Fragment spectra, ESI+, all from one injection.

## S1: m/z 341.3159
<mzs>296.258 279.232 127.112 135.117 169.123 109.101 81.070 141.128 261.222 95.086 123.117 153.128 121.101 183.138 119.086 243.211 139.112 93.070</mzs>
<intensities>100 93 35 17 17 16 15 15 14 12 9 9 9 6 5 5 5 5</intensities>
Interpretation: Tentative composition C20H41N2O2+. A better scan would help confirm this. Estimated probability 0.79. RT 310 s.
Assigned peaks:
  81.070: C6H9+
  93.070: C7H9+
  95.086: C7H11+
  109.101: C8H13+
  119.086: C9H11+
  121.101: C9H13+
  123.117: C9H15+
  127.112: C8H15O+
  135.117: C10H15+
  139.112: C9H15O+
  141.128: C9H17O+
  153.128: C10H17O+ (C10H24N2O lost)
  169.123: C10H17O2+ (C10H24N2 lost)
  183.138: C11H19O2+ (C9H22N2 lost)
  296.258: C18H34NO2+ (C2H7N lost)

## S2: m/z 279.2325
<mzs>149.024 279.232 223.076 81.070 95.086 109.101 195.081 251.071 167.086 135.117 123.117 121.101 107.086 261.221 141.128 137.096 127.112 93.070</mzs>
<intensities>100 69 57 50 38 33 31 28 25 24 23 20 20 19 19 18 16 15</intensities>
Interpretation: The ion is C18H31O2+. Estimated probability 0.99. RT 311 s.
Assigned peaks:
  81.070: C6H9+ (C12H22O2 lost)
  93.070: C7H9+ (C11H22O2 lost)
  95.086: C7H11+ (C11H20O2 lost)
  107.086: C8H11+ (C10H20O2 lost)
  109.101: C8H13+ (C10H18O2 lost)
  121.101: C9H13+ (C9H18O2 lost)
  123.117: C9H15+ (C9H16O2 lost)
  127.112: C8H15O+ (C10H16O lost)
  135.117: C10H15+ (C8H16O2 lost)
  137.096: C9H13O+ (C9H18O lost)
  141.128: C9H17O+ (C9H14O lost)
  261.221: C18H29O+ (H2O lost)
  279.232: C18H31O2+ (precursor)

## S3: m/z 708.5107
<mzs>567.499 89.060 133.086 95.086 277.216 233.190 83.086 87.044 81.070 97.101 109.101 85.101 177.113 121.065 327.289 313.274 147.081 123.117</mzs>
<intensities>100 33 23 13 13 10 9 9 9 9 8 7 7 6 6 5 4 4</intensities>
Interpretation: Fragments with one fitting formula: 133.086 C6H13O3+, 121.065 C8H9O+, 109.101 C8H13+, 97.101 C7H13+, 95.086 C7H11+, 89.060 C4H9O2+, 87.044 C4H7O2+, 85.101 C6H13+, 83.086 C6H11+, 81.070 C6H9+. Commonly read as 133.086 (polyethylene glycol unit), 89.060 (polyethylene glycol unit), though other structures fit. RT 311 s.

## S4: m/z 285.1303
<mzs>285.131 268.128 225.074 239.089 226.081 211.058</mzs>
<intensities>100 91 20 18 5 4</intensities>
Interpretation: Ion C18H21OS+, likely [M+H]+ of C18H20OS; structure open. Estimated probability 0.78. RT 314 s.
Assigned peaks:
  211.058: C14H11S+ (C4H10O lost)
  225.074: C15H13S+ (C3H8O lost)
  239.089: C16H15S+ (C2H6O lost)
  268.128: C18H20S+•
  285.131: C18H21OS+ (precursor)

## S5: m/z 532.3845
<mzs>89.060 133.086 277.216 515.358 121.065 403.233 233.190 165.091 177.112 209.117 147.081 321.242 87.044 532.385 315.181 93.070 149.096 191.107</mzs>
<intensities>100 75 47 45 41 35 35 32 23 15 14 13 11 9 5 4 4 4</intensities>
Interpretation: Likely CC(C)(C)CC(C)(C)c1ccc(OCCOCCOCCOCCOCCOCCOCCO)cc1 (C28H50O8, [M+NH4]+). Estimated probability 0.78. RT 315 s.
Ranked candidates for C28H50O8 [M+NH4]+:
  78% CC(C)(C)CC(C)(C)c1ccc(OCCOCCOCCOCCOCCOCCOCCO)cc1
  22% none of these
Assigned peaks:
  87.044: C4H7O2+
  93.070: C7H9+
  121.065: C8H9O+
  147.081: C10H11O+
  149.096: C10H13O+
  165.091: C10H13O2+
  191.107: C12H15O2+
  209.117: C12H17O3+
  233.190: C16H25O+ from *CCOc1ccc(C(C)(C)CC(C)(C)C)cc1
  277.216: C18H29O2+ from *CCOCCOc1ccc(C(C)(C)CC(C)(C)C)cc1
  315.181: C16H27O6+
  403.233: C20H35O8+ from *c1ccc(OCCOCCOCCOCCOCCOCCOCCO)cc1
  515.358: C28H51O8+ (NH3 lost)
  532.385: C28H54NO8+ (precursor)

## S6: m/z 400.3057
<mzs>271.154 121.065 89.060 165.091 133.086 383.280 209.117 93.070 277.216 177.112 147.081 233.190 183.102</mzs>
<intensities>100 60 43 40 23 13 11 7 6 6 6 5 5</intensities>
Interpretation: Likely Triton X-45(n=4), CC(C)(C)CC(C)(C)c1ccc(OCCOCCOCCOCCO)cc1 (C22H38O5, [M+NH4]+). Estimated probability 0.79. RT 319 s.
Ranked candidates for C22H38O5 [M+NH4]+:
  79% Triton X-45(n=4), CC(C)(C)CC(C)(C)c1ccc(OCCOCCOCCOCCO)cc1
  21% none of these
Assigned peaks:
  93.070: C7H9+
  121.065: C8H9O+
  147.081: C10H11O+
  165.091: C10H13O2+
  183.102: C10H15O3+
  209.117: C12H17O3+ (C10H25NO2 lost)
  271.154: C14H23O5+ from *c1ccc(OCCOCCOCCOCCO)cc1
  383.280: C22H39O5+ (NH3 lost)

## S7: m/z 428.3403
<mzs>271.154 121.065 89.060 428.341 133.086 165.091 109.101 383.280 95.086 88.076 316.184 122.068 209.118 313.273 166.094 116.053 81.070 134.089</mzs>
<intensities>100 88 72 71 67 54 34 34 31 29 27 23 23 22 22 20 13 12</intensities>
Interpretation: Fragments with one fitting formula: 133.086 C6H13O3+, 121.065 C8H9O+, 109.101 C8H13+, 95.086 C7H11+, 89.060 C4H9O2+, 88.076 C4H10NO+, 81.070 C6H9+. Commonly read as 133.086 (polyethylene glycol unit), 89.060 (polyethylene glycol unit), though other structures fit. RT 319 s.

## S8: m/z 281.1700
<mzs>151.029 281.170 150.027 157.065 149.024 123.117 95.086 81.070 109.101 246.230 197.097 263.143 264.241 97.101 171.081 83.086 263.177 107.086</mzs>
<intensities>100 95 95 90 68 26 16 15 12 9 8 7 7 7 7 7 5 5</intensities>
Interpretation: Fragments with one fitting formula: 123.117 C9H15+, 109.101 C8H13+, 107.086 C8H11+, 97.101 C7H13+, 95.086 C7H11+, 83.086 C6H11+, 81.070 C6H9+. RT 320 s.

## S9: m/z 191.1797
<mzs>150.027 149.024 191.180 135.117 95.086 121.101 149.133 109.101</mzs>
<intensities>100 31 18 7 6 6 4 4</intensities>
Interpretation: The ion is C14H23+. Some main peaks are unassigned, so the spectrum may be mixed. RT 320 s.

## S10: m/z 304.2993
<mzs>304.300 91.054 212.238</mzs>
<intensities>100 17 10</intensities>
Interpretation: [M]+ of C21H38N; a weak lead is Benzododecinium, CCCCCCCCCCCC[N+](C)(C)Cc1ccccc1 or something close to it. Likely class: Benzene and substituted derivatives. Estimated probability 0.63. RT 321 s.
Ranked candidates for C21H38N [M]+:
  63% Benzododecinium, CCCCCCCCCCCC[N+](C)(C)Cc1ccccc1
  37% none of these
Assigned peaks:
  91.054: C7H7+
  212.238: C14H30N+ (C7H8 lost)
  304.300: C21H38N+ (precursor)

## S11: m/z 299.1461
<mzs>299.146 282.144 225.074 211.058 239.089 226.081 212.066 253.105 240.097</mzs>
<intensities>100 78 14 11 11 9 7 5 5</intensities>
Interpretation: Ion C19H23OS+, likely [M+H]+ of C19H22OS; structure open. Estimated probability 0.76. RT 324 s.
Assigned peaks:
  211.058: C14H11S+ (C5H12O lost)
  225.074: C15H13S+ (C4H10O lost)
  226.081: C15H14S+•
  239.089: C16H15S+ (C3H8O lost)
  253.105: C17H17S+ (C2H6O lost)
  282.144: C19H22S+•
  299.146: C19H23OS+ (precursor)

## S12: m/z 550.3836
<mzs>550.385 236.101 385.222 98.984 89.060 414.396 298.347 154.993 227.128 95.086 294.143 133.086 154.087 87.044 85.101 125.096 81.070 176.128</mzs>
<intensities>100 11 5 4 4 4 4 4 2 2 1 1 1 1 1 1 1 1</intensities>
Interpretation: Fragments with one fitting formula: 154.087 C8H12NO2+, 133.086 C6H13O3+, 125.096 C8H13O+, 95.086 C7H11+, 89.060 C4H9O2+, 87.044 C4H7O2+, 85.101 C6H13+, 81.070 C6H9+. Commonly read as 89.060 (polyethylene glycol unit), though other structures fit. RT 325 s.

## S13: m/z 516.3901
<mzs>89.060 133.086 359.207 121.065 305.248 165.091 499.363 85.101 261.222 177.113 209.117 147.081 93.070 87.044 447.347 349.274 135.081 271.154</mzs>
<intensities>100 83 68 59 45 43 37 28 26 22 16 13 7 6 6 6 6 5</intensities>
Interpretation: [M+NH4]+ of C28H50O7; a weak lead is CCCCCCCCCCc1ccc(OCCOCCOCCOCCOCCOCCO)cc1 or something close to it. Estimated probability 0.52. RT 330 s.
Ranked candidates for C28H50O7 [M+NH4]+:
  30% CCCCCCCCCCc1ccc(OCCOCCOCCOCCOCCOCCO)cc1
  3% CCCCCCCC(C)(C)c1ccc(OCCOCCOCCOCCOCCOCCO)cc1 (in silico)
  67% none of these
Assigned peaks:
  85.101: C6H13+
  87.044: C4H7O2+
  93.070: C7H9+
  121.065: C8H9O+
  135.081: C9H11O+
  147.081: C10H11O+
  165.091: C10H13O2+
  209.117: C12H17O3+
  261.222: C18H29O+
  271.154: C14H23O5+
  359.207: C18H31O7+ (C10H23N lost)
  499.363: C28H51O7+ (NH3 lost)

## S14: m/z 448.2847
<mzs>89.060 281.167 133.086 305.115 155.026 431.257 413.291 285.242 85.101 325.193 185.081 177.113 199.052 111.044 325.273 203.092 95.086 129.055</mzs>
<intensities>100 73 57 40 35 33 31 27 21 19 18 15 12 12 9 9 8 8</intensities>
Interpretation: Ion C23H43ClNO5+, likely [M+NH4]+ of C23H39ClO5; structure open. Estimated probability 0.71. RT 331 s.
Assigned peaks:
  85.101: C6H13+
  95.086: C7H11+
  111.044: C6H7O2+
  129.055: C6H9O3+
  155.026: C8H8ClO+
  185.081: C9H13O4+
  199.052: C10H12ClO2+
  203.092: C9H15O5+
  285.242: C17H33O3+ (C6H10ClNO2 lost)
  305.115: C14H22ClO5+ (C9H21N lost)
  325.273: C20H37O3+ (C3H6ClNO2 lost)
  431.257: C23H40ClO5+ (NH3 lost)

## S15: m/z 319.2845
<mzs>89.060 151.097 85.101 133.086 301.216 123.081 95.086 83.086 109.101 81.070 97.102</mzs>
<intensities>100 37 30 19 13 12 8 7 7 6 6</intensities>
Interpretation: [M+H]+ of C18H38O4; probably Triethylene Glycol Monododecyl Ether, CCCCCCCCCCCCOCCOCCOCCO or a near isomer. Estimated probability 0.77. RT 332 s.
Ranked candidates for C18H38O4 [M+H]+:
  77% Triethylene Glycol Monododecyl Ether, CCCCCCCCCCCCOCCOCCOCCO
  23% none of these
Assigned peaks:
  81.070: C6H9+
  83.086: C6H11+
  85.101: C6H13+
  95.086: C7H11+
  97.102: C7H13+
  109.101: C8H13+
  123.081: C8H11O+ (C10H28O3 lost)
  151.097: C6H15O4+ (C12H24 lost)

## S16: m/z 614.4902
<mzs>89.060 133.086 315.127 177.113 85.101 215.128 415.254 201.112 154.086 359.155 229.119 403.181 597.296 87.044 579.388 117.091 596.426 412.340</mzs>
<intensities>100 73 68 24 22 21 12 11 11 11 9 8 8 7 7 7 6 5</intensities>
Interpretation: Fragments with one fitting formula: 154.086 C8H12NO2+, 133.086 C6H13O3+, 89.060 C4H9O2+, 87.044 C4H7O2+, 85.101 C6H13+. Commonly read as 133.086 (polyethylene glycol unit), 89.060 (polyethylene glycol unit), though other structures fit. RT 334 s.

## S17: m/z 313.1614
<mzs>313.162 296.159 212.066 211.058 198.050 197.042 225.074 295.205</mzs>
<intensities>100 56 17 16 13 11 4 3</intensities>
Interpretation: Tentative composition C20H25OS+. Estimated probability 0.51. RT 334 s.
Assigned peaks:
  197.042: C13H9S+ (C7H16O lost)
  198.050: C13H10S+•
  211.058: C14H11S+ (C6H14O lost)
  212.066: C14H12S+•
  225.074: C15H13S+ (C5H12O lost)
  296.159: C20H24S+•
  313.162: C20H25OS+ (precursor)

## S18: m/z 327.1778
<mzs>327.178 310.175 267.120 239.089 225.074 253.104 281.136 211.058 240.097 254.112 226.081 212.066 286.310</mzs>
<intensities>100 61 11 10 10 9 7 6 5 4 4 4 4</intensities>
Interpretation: Tentative composition C21H27OS+. Estimated probability 0.61. RT 336 s.
Assigned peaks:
  211.058: C14H11S+ (C7H16O lost)
  225.074: C15H13S+ (C6H14O lost)
  239.089: C16H15S+ (C5H12O lost)
  253.104: C17H17S+ (C4H10O lost)
  267.120: C18H19S+ (C3H8O lost)
  281.136: C19H21S+ (C2H6O lost)
  310.175: C21H26S+•
  327.178: C21H27OS+ (precursor)

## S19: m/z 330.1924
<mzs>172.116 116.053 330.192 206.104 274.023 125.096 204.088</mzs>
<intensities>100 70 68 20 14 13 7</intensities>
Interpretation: Formula candidates: C17H32NOS2+ (73% of fragment height). Fragments with one fitting formula: 125.096 C8H13O+. RT 337 s.

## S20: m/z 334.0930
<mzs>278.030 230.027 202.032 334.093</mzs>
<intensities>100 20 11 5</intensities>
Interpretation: Tentative composition C17H20NO2S2+. Estimated probability 0.52. RT 337 s.
Assigned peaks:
  202.032: C11H8NOS+ (C6H12OS lost)
  230.027: C12H8NO2S+ (C5H12S lost)
  278.030: C13H12NO2S2+ (C4H8 lost)
  334.093: C17H20NO2S2+ (precursor)

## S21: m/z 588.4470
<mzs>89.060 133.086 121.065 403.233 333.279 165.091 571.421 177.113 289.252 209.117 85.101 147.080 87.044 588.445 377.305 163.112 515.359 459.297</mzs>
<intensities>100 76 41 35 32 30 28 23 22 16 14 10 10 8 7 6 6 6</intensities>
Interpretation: [M+NH4]+ of C32H58O8; a weak lead is CCCCCCCCCCCCc1ccc(OCCOCCOCCOCCOCCOCCOCCO)cc1 or something close to it. Estimated probability 0.52. RT 338 s.
Ranked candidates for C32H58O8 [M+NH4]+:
  9% CCCCCCCCCCCCc1ccc(OCCOCCOCCOCCOCCOCCOCCO)cc1
  3% CCCCCCCCCCC(C)c1ccc(OCCOCCOCCOCCOCCOCCOCCO)cc1 (in silico)
  88% none of these
Assigned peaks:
  85.101: C6H13+
  87.044: C4H7O2+
  121.065: C8H9O+
  147.080: C10H11O+
  163.112: C11H15O+
  165.091: C10H13O2+
  209.117: C12H17O3+
  289.252: C20H33O+
  403.233: C20H35O8+ (C12H27N lost)
  459.297: C24H43O8+ (C8H19N lost)
  515.359: C28H51O8+ (C4H11N lost)
  571.421: C32H59O8+ (NH3 lost)
  588.445: C32H62NO8+ (precursor)

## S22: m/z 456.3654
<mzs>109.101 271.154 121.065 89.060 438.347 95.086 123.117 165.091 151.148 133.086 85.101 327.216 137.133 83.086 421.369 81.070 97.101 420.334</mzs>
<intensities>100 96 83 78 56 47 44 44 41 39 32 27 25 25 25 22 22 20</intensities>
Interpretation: Fragments with one fitting formula: 151.148 C11H19+, 137.133 C10H17+, 133.086 C6H13O3+, 123.117 C9H15+, 121.065 C8H9O+, 109.101 C8H13+, 97.101 C7H13+, 95.086 C7H11+, 89.060 C4H9O2+, 85.101 C6H13+, 83.086 C6H11+, 81.070 C6H9+. Commonly read as 133.086 (polyethylene glycol unit), 89.060 (polyethylene glycol unit), though other structures fit. RT 343 s.

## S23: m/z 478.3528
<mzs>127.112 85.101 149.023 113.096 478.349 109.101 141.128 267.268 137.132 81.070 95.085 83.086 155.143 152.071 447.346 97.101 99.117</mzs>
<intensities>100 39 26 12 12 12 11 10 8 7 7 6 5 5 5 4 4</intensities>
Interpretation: Tentative composition C28H48NO5+. A better scan would help confirm this. Estimated probability 0.89. RT 344 s.
Assigned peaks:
  81.070: C6H9+
  83.086: C6H11+
  85.101: C6H13+
  95.085: C7H11+
  97.101: C7H13+
  99.117: C7H15+
  109.101: C8H13+
  113.096: C7H13O+
  127.112: C8H15O+
  137.132: C10H17+
  141.128: C9H17O+
  149.023: C8H5O3+
  152.071: C8H10NO2+
  155.143: C10H19O+
  267.268: C18H35O+
  478.349: C28H48NO5+ (precursor)

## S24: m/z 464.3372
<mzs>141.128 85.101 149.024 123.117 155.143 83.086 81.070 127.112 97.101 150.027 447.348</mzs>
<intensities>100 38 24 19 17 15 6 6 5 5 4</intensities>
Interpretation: Formula candidates: C27H46NO5+ (88% of fragment height). If C27H46NO5+: fragment formulas: 155.143 C10H19O+, 149.024 C8H5O3+, 141.128 C9H17O+, 127.112 C8H15O+, 123.117 C9H15+, 97.101 C7H13+, 85.101 C6H13+, 83.086 C6H11+, 81.070 C6H9+. RT 347 s.

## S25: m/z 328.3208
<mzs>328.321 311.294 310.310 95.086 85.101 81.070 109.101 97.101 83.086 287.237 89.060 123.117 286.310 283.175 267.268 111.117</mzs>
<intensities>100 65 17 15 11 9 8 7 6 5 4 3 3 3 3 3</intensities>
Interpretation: [M+H]+ of C20H41NO2; probably NAE 18:0, CCCCCCCCCCCCCCCCCC(=O)NCCO or a near isomer. Estimated probability 0.81. RT 347 s.
Ranked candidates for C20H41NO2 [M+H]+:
  81% NAE 18:0, CCCCCCCCCCCCCCCCCC(=O)NCCO
  19% none of these
Assigned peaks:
  81.070: C6H9+
  83.086: C6H11+
  85.101: C6H13+
  95.086: C7H11+
  97.101: C7H13+
  109.101: C8H13+
  111.117: C8H15+
  123.117: C9H15+
  267.268: C18H35O+ (C2H7NO lost)
  286.310: C18H40NO+ (C2H2O lost)
  310.310: C20H40NO+ (H2O lost)
  311.294: C20H39O2+ (NH3 lost)
  328.321: C20H42NO2+ (precursor)

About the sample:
Organism or sample type: Amycolatopsis
MS platform: Q-Exactive
Preparation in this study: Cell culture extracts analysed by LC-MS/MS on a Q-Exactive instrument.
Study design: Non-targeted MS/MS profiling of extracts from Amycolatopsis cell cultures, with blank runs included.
Method: Q-Exactive LC-MS/MS
Material: cell culture extract
Dataset: Amycolatopsis Extracts
Tags: Amycolatopsis, LC-MS/MS, extracts
